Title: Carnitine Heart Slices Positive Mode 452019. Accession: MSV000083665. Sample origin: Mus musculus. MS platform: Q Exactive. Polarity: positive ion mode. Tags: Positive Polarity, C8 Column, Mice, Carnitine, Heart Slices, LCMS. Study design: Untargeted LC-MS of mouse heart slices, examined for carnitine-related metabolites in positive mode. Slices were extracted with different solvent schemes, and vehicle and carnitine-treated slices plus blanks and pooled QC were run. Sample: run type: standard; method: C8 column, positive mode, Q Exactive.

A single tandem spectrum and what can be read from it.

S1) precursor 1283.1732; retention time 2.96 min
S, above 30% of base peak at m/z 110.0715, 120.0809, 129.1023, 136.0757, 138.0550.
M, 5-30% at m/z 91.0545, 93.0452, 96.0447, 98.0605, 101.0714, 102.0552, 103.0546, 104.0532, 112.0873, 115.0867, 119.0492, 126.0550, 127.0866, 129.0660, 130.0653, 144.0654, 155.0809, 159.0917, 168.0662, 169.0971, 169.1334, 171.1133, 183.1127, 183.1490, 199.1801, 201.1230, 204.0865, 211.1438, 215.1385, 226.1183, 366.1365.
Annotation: By mass alone: 171.1133 C8H15N2O2+, 169.1334 C9H17N2O+, 169.0971 C8H13N2O2+, 159.0917 C10H11N2+, 144.0654 C6H10NO3+, 138.0550 C7H8NO2+, 136.0757 C8H10NO+, 130.0653 C9H8N+, 129.1023 C6H13N2O+, 129.0660 C5H9N2O2+, 127.0866 C6H11N2O+, 126.0550 C6H8NO2+, 120.0809 C8H10N+, 115.0867 C5H11N2O+, 112.0873 C5H10N3+, 110.0715 C5H8N3+, 103.0546 C8H7+, 102.0552 C4H8NO2+, 101.0714 C4H9N2O+, 98.0605 C5H8NO+, 96.0447 C5H6NO+, 93.0452 C5H5N2+, 91.0545 C7H7+. No formula scored well. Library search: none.
